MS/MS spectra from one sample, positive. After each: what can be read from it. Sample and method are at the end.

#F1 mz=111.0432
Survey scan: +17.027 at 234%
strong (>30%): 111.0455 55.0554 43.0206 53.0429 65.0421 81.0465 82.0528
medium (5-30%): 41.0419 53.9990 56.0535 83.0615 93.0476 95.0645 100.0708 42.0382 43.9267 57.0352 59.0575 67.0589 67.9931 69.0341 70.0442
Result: Tentative composition C6H7O2+. This ion alone may not settle the call. Much of the strong signal is not assigned to this ion. RT = 5.2 min

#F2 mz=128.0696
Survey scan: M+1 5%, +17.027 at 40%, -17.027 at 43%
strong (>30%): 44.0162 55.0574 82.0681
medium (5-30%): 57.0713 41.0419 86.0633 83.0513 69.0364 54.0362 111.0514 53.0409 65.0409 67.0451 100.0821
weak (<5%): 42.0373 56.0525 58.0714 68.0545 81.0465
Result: Tentative composition C6H10NO2+. Much of the strong signal is not assigned to this ion. RT = 5.2 min

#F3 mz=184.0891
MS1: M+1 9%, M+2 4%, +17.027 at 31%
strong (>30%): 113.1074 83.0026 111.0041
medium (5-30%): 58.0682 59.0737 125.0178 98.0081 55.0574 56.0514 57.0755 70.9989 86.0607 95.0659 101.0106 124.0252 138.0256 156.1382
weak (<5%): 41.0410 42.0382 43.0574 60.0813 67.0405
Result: Neutral losses: C3H9N to 125.0178. Fragments with one fitting formula: 56.0514 C3H6N+. Formula: undetermined. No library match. RT = 5.2 min

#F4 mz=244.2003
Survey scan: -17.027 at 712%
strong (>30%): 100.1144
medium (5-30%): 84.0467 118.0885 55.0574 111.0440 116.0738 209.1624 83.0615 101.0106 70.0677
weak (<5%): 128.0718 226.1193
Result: Tentative composition C12H26N3O2+. This ion alone may not settle the call. RT = 5.2 min.
Fragment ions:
- m/z 118.0885 C5H12NO2+ loss of C7H14N2
- m/z 111.0440 C6H7O2+ loss of C6H19N3
- m/z 100.1144 C6H14N+ loss of C6H12N2O2
- m/z 83.0615 C4H7N2+ loss of C8H19NO2

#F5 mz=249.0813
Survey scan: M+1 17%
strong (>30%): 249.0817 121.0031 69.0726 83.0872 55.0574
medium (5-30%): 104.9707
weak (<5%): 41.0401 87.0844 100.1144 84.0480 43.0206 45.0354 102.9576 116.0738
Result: Fragments with one fitting formula: 83.0872 C6H11+, 41.0401 C3H5+. Formula: undetermined. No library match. RT = 5.2 min

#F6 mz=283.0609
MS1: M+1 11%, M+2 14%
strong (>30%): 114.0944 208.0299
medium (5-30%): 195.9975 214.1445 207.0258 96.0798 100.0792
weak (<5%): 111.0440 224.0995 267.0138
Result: Ion formula C9H16KN4O2S+; adduct and structure open. This ion alone may not settle the call. Much of the strong signal is not assigned to this ion. RT = 5.2 min

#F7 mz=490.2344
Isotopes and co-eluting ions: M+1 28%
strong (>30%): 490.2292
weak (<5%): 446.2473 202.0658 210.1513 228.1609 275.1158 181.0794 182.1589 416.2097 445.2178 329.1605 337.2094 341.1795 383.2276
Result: Neutral losses: CO2 to 446.2473, CH3NO to 445.2178. Formula: undetermined. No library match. RT = 5.2 min

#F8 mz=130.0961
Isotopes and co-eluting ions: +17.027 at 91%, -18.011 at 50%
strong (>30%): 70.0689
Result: C5H12N3O+; most likely C5H11N3O as [M+H]+. No structure assigned. Much of the strong signal is not assigned to this ion. RT = 5.2 min

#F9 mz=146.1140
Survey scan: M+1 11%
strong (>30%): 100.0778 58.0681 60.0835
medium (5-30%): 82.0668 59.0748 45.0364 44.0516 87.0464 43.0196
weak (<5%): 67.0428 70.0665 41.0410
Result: Formula: undetermined. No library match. RT = 5.2 min

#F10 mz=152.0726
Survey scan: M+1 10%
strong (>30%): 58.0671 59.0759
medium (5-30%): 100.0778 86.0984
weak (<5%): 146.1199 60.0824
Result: Fragments with one fitting formula: 86.0984 C5H12N+, 58.0671 C3H8N+. Formula: undetermined. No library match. RT = 5.2 min

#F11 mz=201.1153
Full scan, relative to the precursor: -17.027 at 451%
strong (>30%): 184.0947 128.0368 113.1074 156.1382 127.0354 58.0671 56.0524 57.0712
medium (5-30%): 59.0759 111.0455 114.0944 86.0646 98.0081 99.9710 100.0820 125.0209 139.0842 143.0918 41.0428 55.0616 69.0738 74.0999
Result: Fragments with one fitting formula: 113.1074 C6H13N2+, 57.0712 C4H9+. Formula: undetermined. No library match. RT = 5.2 min

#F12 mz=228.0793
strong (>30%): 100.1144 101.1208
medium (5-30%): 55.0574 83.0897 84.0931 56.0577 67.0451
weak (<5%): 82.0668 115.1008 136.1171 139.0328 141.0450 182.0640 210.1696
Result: Tentative composition C9H14N3O2S+. This ion alone may not settle the call. RT = 5.2 min.
Fragment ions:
- m/z 100.1144 C6H14N+ loss of C3N2O2S

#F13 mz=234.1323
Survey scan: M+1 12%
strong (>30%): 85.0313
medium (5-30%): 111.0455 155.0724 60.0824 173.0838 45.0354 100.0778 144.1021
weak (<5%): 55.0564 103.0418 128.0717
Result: Ion formula C10H20NO5+; adduct and structure open. Much of the strong signal is not assigned to this ion. RT = 5.2 min

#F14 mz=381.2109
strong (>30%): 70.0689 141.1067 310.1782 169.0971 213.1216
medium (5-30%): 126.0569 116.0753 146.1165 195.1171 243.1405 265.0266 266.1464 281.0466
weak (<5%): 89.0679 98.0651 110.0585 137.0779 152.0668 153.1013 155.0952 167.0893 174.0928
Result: C18H29N4O5+; most likely C18H28N4O5 as [M+H]+. No structure assigned. Much of the strong signal is not assigned to this ion. RT = 5.2 min

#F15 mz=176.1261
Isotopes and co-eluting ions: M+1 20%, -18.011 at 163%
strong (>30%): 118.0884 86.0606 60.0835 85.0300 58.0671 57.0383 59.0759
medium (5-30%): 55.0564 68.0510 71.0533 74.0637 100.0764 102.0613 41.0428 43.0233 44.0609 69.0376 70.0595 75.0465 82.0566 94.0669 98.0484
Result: Tentative composition C8H18NO3+. This spectrum alone may not be enough to confirm it. RT = 5.2 min

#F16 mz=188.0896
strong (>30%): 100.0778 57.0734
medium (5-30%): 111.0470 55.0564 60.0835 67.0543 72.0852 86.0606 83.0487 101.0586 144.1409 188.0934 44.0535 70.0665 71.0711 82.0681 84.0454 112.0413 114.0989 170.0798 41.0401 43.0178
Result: Neutral losses: H2O to 170.0798. Formula: undetermined. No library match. RT = 5.2 min

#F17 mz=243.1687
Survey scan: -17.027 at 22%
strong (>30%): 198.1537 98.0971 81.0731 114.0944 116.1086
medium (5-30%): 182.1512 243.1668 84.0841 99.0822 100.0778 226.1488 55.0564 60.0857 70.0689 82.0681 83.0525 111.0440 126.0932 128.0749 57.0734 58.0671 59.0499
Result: Fragments with one fitting formula: 98.0971 C6H12N+, 59.0499 C3H7O+, 58.0671 C3H8N+. Formula: undetermined. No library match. RT = 5.2 min

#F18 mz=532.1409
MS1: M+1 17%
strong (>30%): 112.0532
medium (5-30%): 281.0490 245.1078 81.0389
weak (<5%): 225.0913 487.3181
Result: Tentative composition C19H27N5O11P+. RT = 5.2 min.
Ranked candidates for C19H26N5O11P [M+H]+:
- Cc1cn(C2CC(OP(=O)(O)OCC3OC(n4ccc(N)nc4=O)CC3O)C(CO)O2)c(=O)[nH]c1=O 0.38
- Cc1cn(C2CC(O)C(COP(=O)(O)OC3CC(n4ccc(N)nc4=O)OC3CO)O2)c(=O)[nH]c1=O 0.10
- Cc1cn(C2CC(OP(=O)(O)OC3CC(n4ccc(N)nc4=O)OC3CO)C(CO)O2)c(=O)[nH]c1=O 0.05
- other 0.47

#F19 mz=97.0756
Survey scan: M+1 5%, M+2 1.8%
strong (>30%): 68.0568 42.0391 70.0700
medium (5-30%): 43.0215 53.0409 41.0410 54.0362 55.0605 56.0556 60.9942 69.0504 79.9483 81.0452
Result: Tentative composition C5H9N2+. This spectrum alone may not be enough to confirm it. Much of the strong signal is not assigned to this ion. RT = 5.3 min

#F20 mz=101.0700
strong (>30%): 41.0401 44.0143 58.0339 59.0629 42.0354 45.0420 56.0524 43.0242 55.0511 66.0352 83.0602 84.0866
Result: Tentative composition C4H9N2O+. The spectrum may be mixed. RT = 5.3 min

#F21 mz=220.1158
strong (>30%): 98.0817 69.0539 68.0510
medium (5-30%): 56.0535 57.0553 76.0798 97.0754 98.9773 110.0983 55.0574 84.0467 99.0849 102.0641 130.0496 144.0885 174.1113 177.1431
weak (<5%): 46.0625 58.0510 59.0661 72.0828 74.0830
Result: Fragments with one fitting formula: 110.0983 C7H12N+, 68.0510 C4H6N+. Formula: undetermined. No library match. RT = 5.3 min

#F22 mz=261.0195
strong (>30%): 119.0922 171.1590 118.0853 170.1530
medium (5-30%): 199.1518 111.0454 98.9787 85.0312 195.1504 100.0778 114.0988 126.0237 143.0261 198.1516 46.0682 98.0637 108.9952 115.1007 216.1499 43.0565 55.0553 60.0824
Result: Fragments with one fitting formula: 60.0824 C3H10N+, 55.0553 C4H7+. Formula: undetermined. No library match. The spectrum may be mixed. RT = 5.3 min

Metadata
Source: Haliotis discus hannai
Instrument: ABI Sciex 5600 TripleTOF
This injection: material: hepatopancreas; method: positive ion mode, HILIC; acclimation: 30 °C for 62 days; treatment: 31 °C acute heat for 3 hours; heat exposure: group H exposure to 31°C for 3hours; chromatography: HILIC; Acquity UPLC BEH Amide (100 x 2.1mm, 1.7µm)
Study: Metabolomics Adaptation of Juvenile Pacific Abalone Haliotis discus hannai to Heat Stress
